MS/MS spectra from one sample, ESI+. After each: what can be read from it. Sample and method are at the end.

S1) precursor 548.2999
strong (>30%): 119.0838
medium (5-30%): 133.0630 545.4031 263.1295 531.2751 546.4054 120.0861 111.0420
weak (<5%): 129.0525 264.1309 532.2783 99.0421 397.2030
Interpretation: Unassigned. RT 753 s.

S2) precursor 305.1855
strong (>30%): 130.0638 [C9H8N+] 95.0837 [C7H11+] 228.1380 [C15H18NO+ (C2H7NO2 lost)] 132.0430 [C8H6NO+]
medium (5-30%): 158.0598 [C10H8NO+] 146.0585 [C9H8NO+] 131.0671 144.0796 [C10H10N+] 200.1430 [C14H18N+] 229.1416 96.0871 172.0755 [C11H10NO+]
weak (<5%): 133.0471
Interpretation: Ion formula probably C17H25N2O3+. (p = 0.51). RT 525 s.

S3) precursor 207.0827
strong (>30%): 151.0563 [C9H11S+ (C3H4O lost)] 104.0595 103.0518 [C8H7+]
medium (5-30%): 136.0335 105.0679 [C8H9+] 135.0261 [C8H7S+ (C4H8O lost)] 114.0887 152.0592 153.0523
weak (<5%): 131.0846 [C10H11+ (C2H4OS lost)] 207.0840 [C12H15OS+ (precursor)] 137.0376 138.1284 138.0286 98.0598 118.9406
Interpretation: Ion formula probably C12H15OS+. (p = 0.57). RT 507 s.

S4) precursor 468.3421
strong (>30%): 440.3477 [C24H46N3O4+ (CO lost)] 238.2157 [C15H28NO+] 153.1258 [C10H17O+] 266.2110 [C16H28NO2+] 355.0793 327.2641 203.1390 158.1168 [C8H16NO2+] 198.9646 154.1587 [C10H20N+] 271.2021 [C14H27N2O3+] 284.2220 [C16H30NO3+]
medium (5-30%): 225.1967 [C13H25N2O+] 311.0886 256.2290 242.9551 325.2746 441.3473
Interpretation: Tentatively Xefoampeptide D, CCCCCC1CC(=O)NC(CC(C)C)C(=O)NC(CC(C)C)C(=O)NC(C(C)C)C(=O)O1 or a related isomer (C25H45N3O5, [M+H]+). (p = 0.51). RT 611 s.
Chance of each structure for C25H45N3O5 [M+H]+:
- Xefoampeptide D, CCCCC1CC(=O)NC(CC(C)C)C(=O)NC(CC(C)C)C(=O)NC(C(C)(C)C)C(=O)O1 (0.13)
- CCCCCCCC1CC(=O)NC(CC(C)C)C(=O)NC(CC(C)C)C(=O)NC(C)C(=O)O1 (in silico) (0.09)
- something else (0.78)

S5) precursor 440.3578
strong (>30%): 133.0845 [C6H13O3+] 371.1633 423.3330 180.9791
medium (5-30%): 177.1107 [C8H17O4+] 99.1158 [C7H15+] 283.1756 [C12H27O7+] 141.1628 [C10H21+] 141.1113 220.9700 195.1223 [C8H19O5+] 198.9934 229.2195 185.1943 284.1783 230.2192 363.3071 [C20H43O5+ (C2H7NO2 lost)] 202.9627
Interpretation: Ion formula probably C22H50NO7+. (p = 0.58). RT 617 s.
Chance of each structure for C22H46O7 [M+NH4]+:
- CCCCCCCCCCOCCOCCOCCOCCOCCOCCO (0.45)
- something else (0.55)

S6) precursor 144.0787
strong (>30%): 144.0792 [C10H10N+ (precursor)] 115.0533 [C9H7+ (CH3N lost)] 103.0537 [C8H7+ (C2H3N lost)] 128.0490 [C9H6N+ (CH4 lost)] 112.0866 129.0563
medium (5-30%): 116.0648 128.9598 102.0446 117.0695 [C9H9+ (HCN lost)] 98.0688 131.9638 117.0512 98.0957 103.9533 113.9607 100.9306 95.0601
Interpretation: Ion formula probably C10H10N+. (p = 0.70). RT 578 s.

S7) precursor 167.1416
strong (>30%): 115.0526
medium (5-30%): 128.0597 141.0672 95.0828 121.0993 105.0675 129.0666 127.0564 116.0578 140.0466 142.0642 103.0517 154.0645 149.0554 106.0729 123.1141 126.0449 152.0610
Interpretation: Ion formula probably C11H19O+. This scan alone may not settle the call. Much of the strong signal is not assigned to this ion. RT 561 s.

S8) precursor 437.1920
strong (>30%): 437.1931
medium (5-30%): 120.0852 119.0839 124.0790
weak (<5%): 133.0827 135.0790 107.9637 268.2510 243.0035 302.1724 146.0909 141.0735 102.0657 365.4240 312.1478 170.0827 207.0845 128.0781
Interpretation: Ion formula probably C24H30NaO6+. Another ion of the same compound would help confirm this. RT 508 s.

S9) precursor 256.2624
strong (>30%): 256.2626 [C16H34NO+ (precursor)]
medium (5-30%): 102.0894 [C5H12NO+]
weak (<5%): 116.1041 [C6H14NO+] 170.1451 130.1195 97.0995 [C7H13+] 254.1930 214.2173 100.0738 [C5H10NO+] 158.1538 [C9H20NO+ (C7H14 lost)] 109.0986 [C8H13+] 97.0612 120.0815 144.1371 [C8H18NO+] 107.0851 [C8H11+] 135.1166 [C10H15+] 118.0856 103.0517
Interpretation: Likely formula C16H33NO ([M+H]+, ion C16H34NO+). (p = 0.96). RT 730 s.
Chance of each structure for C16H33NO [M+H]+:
- Palmitamide, CCCCCCCCCCCCCCCC(N)=O (0.10)
- N,N-dimethyltetradecanamide, CCCCCCCCCCCCCC(=O)N(C)C (0.05)
- N-methylpentadecanamide, CCCCCCCCCCCCCCC(=O)NC (0.04)
- something else (0.81)

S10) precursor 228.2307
strong (>30%): 228.2323 [C14H30NO+ (precursor)] 102.0893 [C5H12NO+]
medium (5-30%): 116.1050 [C6H14NO+] 132.0417 130.0647 144.1371 [C8H18NO+ (C6H12 lost)] 104.0467 95.0853 [C7H11+] 145.9246 144.0792
weak (<5%): 186.1831 [C11H24NO+ (C3H6 lost)] 130.1203 [C7H16NO+ (C7H14 lost)] 97.0639 [C6H9O+] 126.9656 109.1000 [C8H13+] 156.9094 100.0739 [C5H10NO+] 100.9294
Interpretation: Ion formula probably C14H30NO+. (p = 0.70). RT 653 s.
Chance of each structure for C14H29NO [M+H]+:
- Tetradecanamide, CCCCCCCCCCCCCC(N)=O (0.26)
- NN-Dimethyllauramide, CCCCCCCCCCCC(=O)N(C)C (0.14)
- something else (0.60)

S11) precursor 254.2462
strong (>30%): 97.0988 [C7H13+] 100.0733 [C5H10NO+] 114.0899 [C6H12NO+] 111.0769 97.0639 [C6H9O+] 149.1297
medium (5-30%): 95.0838 [C7H11+] 153.1266 [C10H17O+] 107.0836 [C8H11+] 135.1165 [C10H15+] 254.2476 [C16H32NO+ (precursor)] 219.2129 252.2348 121.0990 [C9H13+] 109.0993 [C8H13+] 111.1165 [C8H15+] 129.1408 139.1123 [C9H15O+]
Interpretation: Ion formula probably C16H32NO+. (p = 0.80). RT 673 s.

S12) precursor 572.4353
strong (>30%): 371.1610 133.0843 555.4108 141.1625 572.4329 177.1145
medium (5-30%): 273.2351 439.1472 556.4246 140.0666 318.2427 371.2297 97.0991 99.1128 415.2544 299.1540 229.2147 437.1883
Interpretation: Ion formula probably C28H62NO10+. RT 617 s.

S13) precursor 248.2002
strong (>30%): 248.2004 [C16H26NO+ (precursor)] 105.0681 [C8H9+] 131.0841 [C10H11+] 97.0621 [C6H9O+] 117.0682 [C9H9+] 130.0636 [C9H8N+] 95.0835 [C7H11+] 107.0840 [C8H11+] 143.0838 129.0670 [C10H9+] 100.0725 109.1004 [C8H13+] 111.1145 [C8H15+]
medium (5-30%): 135.1172 [C10H15+] 153.1268 [C10H17O+ (C6H9N lost)] 111.0790 [C7H11O+] 114.0896 [C6H12NO+] 120.0792 [C8H10N+]
Interpretation: Tentatively 10-phenyldecanamide, NC(=O)CCCCCCCCCc1ccccc1 (C16H25NO, [M+H]+). Class: Benzene and substituted derivatives. (p = 0.65). RT 567 s.
Chance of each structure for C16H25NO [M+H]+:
- 10-phenyldecanamide, NC(=O)CCCCCCCCCc1ccccc1 (0.65)
- something else (0.35)

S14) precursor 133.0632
strong (>30%): 128.0615 115.0530 [C9H7+ (H2O lost)] 105.0682 [C8H9+ (CO lost)] 103.0525 [C8H7+ (CH2O lost)] 133.0633 [C9H9O+ (precursor)] 95.0464 [C6H7O+ (C3H2 lost)]
medium (5-30%): 116.0588 130.0637 104.0559 102.0434 129.0648 127.0519 131.0816 107.0449 105.0428 106.0741 126.0449 101.0379 [C8H5+ (CH4O lost)]
Interpretation: Likely formula C9H8O ([M+H]+, ion C9H9O+). (p = 0.84). RT 551 s.

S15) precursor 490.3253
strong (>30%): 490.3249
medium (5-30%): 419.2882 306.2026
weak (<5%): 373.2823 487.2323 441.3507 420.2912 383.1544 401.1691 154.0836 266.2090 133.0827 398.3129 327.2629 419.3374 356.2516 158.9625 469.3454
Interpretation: Likely formula C25H45N3O5 ([M+Na]+, ion C25H45N3NaO5+). This scan alone may not settle the call. (p = 0.70). RT 614 s.

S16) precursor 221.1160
strong (>30%): 179.1055 [C11H15O2+ (C2H2O lost)] 137.0584 [C8H9O2+ (C5H8O lost)] 161.0951 [C11H13O+ (C2H4O2 lost)] 105.0676 [C8H9+] 165.0556 133.0991 [C10H13+ (C3H4O3 lost)] 95.0467 [C6H7O+] 103.0541 [C8H7+] 180.1091 146.0733
medium (5-30%): 121.0666 132.9564 137.9625 115.0533 [C9H7+] 128.0580 133.0648 [C9H9O+ (C4H8O2 lost)] 118.0738 159.0825
Interpretation: Likely formula C13H16O3 ([M+H]+, ion C13H17O3+). (p = 0.76). RT 603 s.

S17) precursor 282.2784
strong (>30%): 97.0996 [C7H13+] 114.0905 [C6H12NO+] 95.0839 [C7H11+] 111.0786 [C7H11O+] 97.0623 [C6H9O+] 100.0737 [C5H10NO+] 135.1155 [C10H15+] 282.2754 [C18H36NO+ (precursor)] 121.0989 [C9H13+]
medium (5-30%): 111.1145 [C8H15+] 109.0996 [C8H13+] 128.1050 [C7H14NO+] 142.1215 [C8H16NO+] 98.1028 163.1472 248.2466 149.1304 [C11H17+] 279.0934
Interpretation: Ion formula C18H36NO+; adduct and structure open. (p = 1.00). RT 747 s.

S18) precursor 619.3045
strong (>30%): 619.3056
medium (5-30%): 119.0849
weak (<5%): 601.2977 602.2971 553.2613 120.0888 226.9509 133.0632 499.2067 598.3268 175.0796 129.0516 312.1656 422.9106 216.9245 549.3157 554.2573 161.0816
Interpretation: By mass alone: 119.0849 C9H11+. RT 748 s.

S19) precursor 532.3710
strong (>30%): 532.3712 [C28H51N3NaO5+ (precursor)]
medium (5-30%): 419.2872
weak (<5%): 420.2905 306.2047 373.2823 483.3978 154.0835 421.2933 484.4006 285.2255 [C17H30N2Na+] 433.3017 511.3935 398.3103 307.2054 245.1858 267.2181 239.2186 238.2162
Interpretation: Ion formula probably C28H51N3NaO5+. (p = 0.60). RT 686 s.

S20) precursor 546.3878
strong (>30%): 546.3877 [C29H53N3NaO5+ (precursor)]
medium (5-30%): 433.3031 320.2205 [C19H30NO3+]
weak (<5%): 387.2971 434.3079 435.3042 154.0836 497.4168 525.3979 412.3260 415.2907 322.2291 246.1902 [C13H25N3Na+] 321.2184 243.9412 436.3054 245.1882 [C17H25O+] 107.9668
Interpretation: Ion formula probably C29H53N3NaO5+. (p = 0.70). RT 703 s.

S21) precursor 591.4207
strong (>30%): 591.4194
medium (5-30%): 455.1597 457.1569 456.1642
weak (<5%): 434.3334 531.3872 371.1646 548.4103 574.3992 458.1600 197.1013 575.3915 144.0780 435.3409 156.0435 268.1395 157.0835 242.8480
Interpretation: Ion formula C29H56N6NaO5+; adduct and structure open. Another ion of the same compound would help confirm this. RT 621 s.

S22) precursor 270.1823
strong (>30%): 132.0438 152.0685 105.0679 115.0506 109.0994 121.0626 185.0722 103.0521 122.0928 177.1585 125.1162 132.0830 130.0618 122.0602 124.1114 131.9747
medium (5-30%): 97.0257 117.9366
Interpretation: Ion formula probably C16H25NNaO+. Another ion of the same compound would help confirm this. RT 567 s.

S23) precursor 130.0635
strong (>30%): 130.0638 [C9H8N+ (precursor)] 103.0523 [C8H7+ (HCN lost)]
medium (5-30%): 104.0489 [C7H6N+ (C2H2 lost)] 105.0419 95.0479 102.0445 128.0477 128.0599
weak (<5%): 117.0562 101.0338
Interpretation: Likely formula C9H7N ([M+H]+, ion C9H8N+). (p = 0.80). RT 564 s.
Chance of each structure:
- Isoquinoline, c1ccc2cnccc2c1 as [M+H]+ (0.12)
- Quinoline, c1ccc2ncccc2c1 as [M+H]+ (0.12)
- 3-methyl-2-oxindole, CC1C(O)=Nc2ccccc21 as [M+H-H2O]+ (0.03)
- something else (0.73)

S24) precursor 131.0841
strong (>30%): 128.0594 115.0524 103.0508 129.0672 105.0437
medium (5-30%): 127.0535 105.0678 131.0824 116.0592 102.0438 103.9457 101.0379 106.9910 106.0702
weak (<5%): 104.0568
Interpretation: Ion formula C10H11+; adduct and structure open. Much of the strong signal is not assigned to this ion. RT 513 s.

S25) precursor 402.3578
strong (>30%): 283.2628 [C18H35O2+]
medium (5-30%): 284.2661 402.3570 [C23H48NO4+ (precursor)]
Interpretation: Tentatively 2-hexadecanoyloxyethyl-bis(2-hydroxyethyl)-methylazanium, CCCCCCCCCCCCCCCC(=O)OCC[N+](C)(CCO)CCO or a related isomer (C23H48NO4, [M]+). This scan alone may not settle the call. (p = 0.64). RT 672 s.
Chance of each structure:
- 2-hexadecanoyloxyethyl-bis(2-hydroxyethyl)-methylazanium, CCCCCCCCCCCCCCCC(=O)OCC[N+](C)(CCO)CCO as [M]+ (0.64)
- 2-[2-[2-(methylamino)ethoxy]ethoxy]ethyl hexadecanoate, CCCCCCCCCCCCCCCC(=O)OCCOCCOCCNC as [M+H]+ (0.03)
- something else (0.33)

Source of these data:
Sample origin: Xenorhabdus
Acquired on: impact
Preparation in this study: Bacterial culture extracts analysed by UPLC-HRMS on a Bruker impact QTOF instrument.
Title: Xenorhabdus Photorhabdus GoetheUni
